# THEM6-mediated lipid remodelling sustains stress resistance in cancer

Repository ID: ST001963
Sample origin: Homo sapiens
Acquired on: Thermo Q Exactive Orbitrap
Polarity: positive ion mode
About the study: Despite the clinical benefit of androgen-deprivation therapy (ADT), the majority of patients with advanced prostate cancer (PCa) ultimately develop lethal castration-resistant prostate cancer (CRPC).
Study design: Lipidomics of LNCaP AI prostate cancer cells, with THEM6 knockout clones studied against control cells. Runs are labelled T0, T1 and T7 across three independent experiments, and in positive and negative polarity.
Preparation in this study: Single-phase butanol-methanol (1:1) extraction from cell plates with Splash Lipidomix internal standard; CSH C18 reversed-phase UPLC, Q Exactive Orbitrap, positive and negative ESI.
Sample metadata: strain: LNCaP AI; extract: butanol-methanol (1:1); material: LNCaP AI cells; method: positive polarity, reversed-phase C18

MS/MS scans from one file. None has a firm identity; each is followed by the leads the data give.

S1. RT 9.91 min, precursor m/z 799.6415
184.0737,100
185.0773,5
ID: Lipid PC O-38:3 (C46H88NO7P, [M+H]+); chains and positions are not fixed. What was isolated is the M+1 isotope of that ion.

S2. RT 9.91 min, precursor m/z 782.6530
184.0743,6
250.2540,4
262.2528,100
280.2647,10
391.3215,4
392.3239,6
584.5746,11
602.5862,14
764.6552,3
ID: A weak lead: HexCer 40:2;O2, C46H87NO8, [M+H]+.
Annotated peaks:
  262.2528 = C18H32N+
  280.2647 = C18H34NO+
  391.3215 = C25H43O3+
  602.5862 = C40H76NO2+

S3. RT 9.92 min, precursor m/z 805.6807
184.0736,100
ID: Likely formula C45H93N2O7P ([M+H]+, ion C45H94N2O7P+).
Annotated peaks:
  184.0736 = C5H15NO4P+

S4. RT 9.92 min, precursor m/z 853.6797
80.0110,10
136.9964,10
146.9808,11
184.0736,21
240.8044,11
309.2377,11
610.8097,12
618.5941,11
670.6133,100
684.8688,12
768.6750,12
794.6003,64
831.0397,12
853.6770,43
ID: A weak lead: SM 42:1;O3, C47H95N2O7P, [M+Na]+. This ion alone may not settle the call.
Annotated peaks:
  80.0110 = C2H3NNaO+
  618.5941 = C37H81NO3P+
  853.6770 = precursor

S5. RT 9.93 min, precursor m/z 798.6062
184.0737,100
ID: Tentative composition C45H85NO8P+.
Annotated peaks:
  184.0737 = C5H15NO4P+

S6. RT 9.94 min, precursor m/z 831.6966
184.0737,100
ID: Likely formula C47H95N2O7P ([M+H]+, ion C47H96N2O7P+).
Annotated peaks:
  184.0737 = C5H15NO4P+

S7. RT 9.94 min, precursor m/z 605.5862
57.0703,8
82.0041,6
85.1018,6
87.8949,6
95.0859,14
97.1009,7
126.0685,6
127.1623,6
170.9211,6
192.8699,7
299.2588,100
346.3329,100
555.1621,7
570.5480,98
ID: Precursor loses H2O + NH3 to 570.5480. Small ions: 97.1009 C7H13+, 95.0859 C7H11+, 85.1018 C6H13+, 57.0703 C4H9+. No formula scored well. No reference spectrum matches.

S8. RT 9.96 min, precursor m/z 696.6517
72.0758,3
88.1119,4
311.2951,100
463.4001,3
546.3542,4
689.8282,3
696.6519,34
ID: Tentative composition C43H86NO5+. A better scan would help confirm this.
Annotated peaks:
  311.2951 = C20H39O2+
  696.6519 = precursor
